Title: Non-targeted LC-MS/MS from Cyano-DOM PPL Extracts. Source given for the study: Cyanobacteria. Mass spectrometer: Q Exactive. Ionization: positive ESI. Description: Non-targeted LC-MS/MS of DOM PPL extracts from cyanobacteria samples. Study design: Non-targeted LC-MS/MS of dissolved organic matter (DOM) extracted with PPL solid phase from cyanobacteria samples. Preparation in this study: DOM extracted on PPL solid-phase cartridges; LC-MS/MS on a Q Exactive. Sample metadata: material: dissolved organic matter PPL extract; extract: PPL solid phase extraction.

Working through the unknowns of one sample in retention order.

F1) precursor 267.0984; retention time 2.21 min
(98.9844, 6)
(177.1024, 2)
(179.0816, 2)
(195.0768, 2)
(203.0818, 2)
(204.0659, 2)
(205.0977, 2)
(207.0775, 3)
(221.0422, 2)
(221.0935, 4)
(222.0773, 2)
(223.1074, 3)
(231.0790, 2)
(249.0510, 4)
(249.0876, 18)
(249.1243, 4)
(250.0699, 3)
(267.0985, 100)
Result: Ion C12H15N2O5+, likely [M+H]+ of C12H14N2O5; structure open. Estimated probability 0.70.
Assigned peaks: 177.1024 C10H13N2O+ (C2H2O4 lost); 179.0816 C9H11N2O2+ (C3H4O3 lost); 195.0768 C9H11N2O3+ (C3H4O2 lost); 203.0818 C11H11N2O2+ (CH2O2 + H2O lost); 204.0659 C11H10NO3+ (CH5NO2 lost); 205.0977 C11H13N2O2+ (CH2O3 lost); 207.0775 C10H11N2O3+ (C2H4O2 lost); 223.1074 C11H15N2O3+ (CO2 lost); 249.0876 C12H13N2O4+ (H2O lost); 267.0985 C12H15N2O5+ (precursor)

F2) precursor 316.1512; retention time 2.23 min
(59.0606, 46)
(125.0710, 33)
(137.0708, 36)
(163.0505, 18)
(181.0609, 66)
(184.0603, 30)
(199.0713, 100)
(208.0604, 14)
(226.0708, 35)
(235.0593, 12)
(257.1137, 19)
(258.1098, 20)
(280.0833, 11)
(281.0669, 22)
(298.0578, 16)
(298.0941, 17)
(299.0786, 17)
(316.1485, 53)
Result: Ranked ion formulas (unconfirmed): C13H22N3O6+ (score 0.80, explains 70%). If right, neutral C13H21N3O6, [M+H]+. Assuming C13H22N3O6+: fragment formulas: 257.1137 C11H17N2O5+, 226.0708 C10H12NO5+, 208.0604 C10H10NO4+, 199.0713 C8H11N2O4+, 184.0603 C8H10NO4+, 181.0609 C8H9N2O3+, 163.0505 C8H7N2O2+, 137.0708 C7H9N2O+, 125.0710 C6H9N2O+, 59.0606 C2H7N2+.

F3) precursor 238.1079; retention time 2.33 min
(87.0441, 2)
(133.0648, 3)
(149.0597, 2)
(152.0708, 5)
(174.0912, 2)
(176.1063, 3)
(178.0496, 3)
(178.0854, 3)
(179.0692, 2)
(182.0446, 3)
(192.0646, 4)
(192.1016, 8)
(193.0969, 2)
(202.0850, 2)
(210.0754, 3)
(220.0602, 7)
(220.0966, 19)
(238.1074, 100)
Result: Ion C12H16NO4+, likely [M+H]+ of C12H15NO4; structure open. Estimated probability 0.85.
Assigned peaks: 87.0441 C4H7O2+ (C8H9NO2 lost); 133.0648 C9H9O+ (C3H7NO3 lost); 149.0597 C9H9O2+ (C3H7NO2 lost); 152.0708 C8H10NO2+ (C4H6O2 lost); 174.0912 C11H12NO+ (CH2O2 + H2O lost); 176.1063 C11H14NO+ (CH2O3 lost); 178.0496 C9H8NO3+ (C3H8O lost); 178.0854 C10H12NO2+ (C2H4O2 lost); 182.0446 C8H8NO4+ (C4H8 lost); 192.1016 C11H14NO2+ (CH2O2 lost); 210.0754 C10H12NO4+ (C2H4 lost); 220.0966 C12H14NO3+ (H2O lost); 238.1074 C12H16NO4+ (precursor)

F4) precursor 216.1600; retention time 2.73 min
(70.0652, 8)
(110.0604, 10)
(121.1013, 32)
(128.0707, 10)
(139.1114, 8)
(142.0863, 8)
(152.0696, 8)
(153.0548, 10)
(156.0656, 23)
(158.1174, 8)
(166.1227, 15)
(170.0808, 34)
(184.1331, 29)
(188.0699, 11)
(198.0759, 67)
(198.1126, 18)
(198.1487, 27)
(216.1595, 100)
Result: The ion is C11H22NO3+.

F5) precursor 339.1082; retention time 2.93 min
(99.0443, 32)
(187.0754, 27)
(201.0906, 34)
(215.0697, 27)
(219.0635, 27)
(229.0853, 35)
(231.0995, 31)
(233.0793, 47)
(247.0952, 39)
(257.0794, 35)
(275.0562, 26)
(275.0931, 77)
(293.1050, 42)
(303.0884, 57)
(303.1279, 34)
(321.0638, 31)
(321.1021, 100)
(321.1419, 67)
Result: Low-mass fragments fit 99.0443 C5H7O2+.

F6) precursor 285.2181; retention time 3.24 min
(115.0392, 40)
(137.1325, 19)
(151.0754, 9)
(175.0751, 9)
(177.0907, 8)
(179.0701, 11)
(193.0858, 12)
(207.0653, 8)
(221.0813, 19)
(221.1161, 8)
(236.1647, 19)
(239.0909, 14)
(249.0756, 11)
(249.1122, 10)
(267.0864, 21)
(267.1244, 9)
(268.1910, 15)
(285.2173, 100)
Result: Ion formula probably C15H29N2O3+.

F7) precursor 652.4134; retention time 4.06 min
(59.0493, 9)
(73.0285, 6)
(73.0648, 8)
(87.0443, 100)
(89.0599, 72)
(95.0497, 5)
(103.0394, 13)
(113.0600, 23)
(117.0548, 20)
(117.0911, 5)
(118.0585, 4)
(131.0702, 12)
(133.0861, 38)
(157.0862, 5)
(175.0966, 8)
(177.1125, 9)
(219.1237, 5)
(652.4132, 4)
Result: Tentatively HO-PEG14-OH, OCCOCCOCCOCCOCCOCCOCCOCCOCCOCCOCCOCCOCCOCCO (C28H58O15, [M+NH4]+). Class: Organooxygen compounds. Estimated probability 0.67.
Assigned peaks: 59.0493 C3H7O+; 73.0285 C3H5O2+; 73.0648 C4H9O+; 87.0443 C4H7O2+; 89.0599 C4H9O2+; 95.0497 C6H7O+; 103.0394 C4H7O3+; 113.0600 C6H9O2+; 117.0548 C5H9O3+; 117.0911 C6H13O2+; 131.0702 C6H11O3+; 133.0861 C6H13O3+; 157.0862 C8H13O3+; 175.0966 C8H15O4+; 177.1125 C8H17O4+; 219.1237 C10H19O5+; 652.4132 C28H62NO15+ (precursor)
Possible structures for C28H58O15 [M+NH4]+ (probability): 67% HO-PEG14-OH, OCCOCCOCCOCCOCCOCCOCCOCCOCCOCCOCCOCCOCCOCCO; 33% other

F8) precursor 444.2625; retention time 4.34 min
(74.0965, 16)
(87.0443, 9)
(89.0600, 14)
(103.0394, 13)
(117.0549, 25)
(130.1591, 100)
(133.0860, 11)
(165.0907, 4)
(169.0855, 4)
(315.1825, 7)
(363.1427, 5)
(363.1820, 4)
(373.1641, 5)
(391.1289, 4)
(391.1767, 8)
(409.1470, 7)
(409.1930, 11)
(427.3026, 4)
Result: Low-mass fragments fit 133.0860 C6H13O3+, 130.1591 C8H20N+, 117.0549 C5H9O3+, 103.0394 C4H7O3+, 89.0600 C4H9O2+, 87.0443 C4H7O2+, 74.0965 C4H12N+.

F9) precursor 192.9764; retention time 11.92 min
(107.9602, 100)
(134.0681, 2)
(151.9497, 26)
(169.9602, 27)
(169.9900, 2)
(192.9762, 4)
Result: Reads as inorganic or metal-containing ion. Estimated probability 0.80.
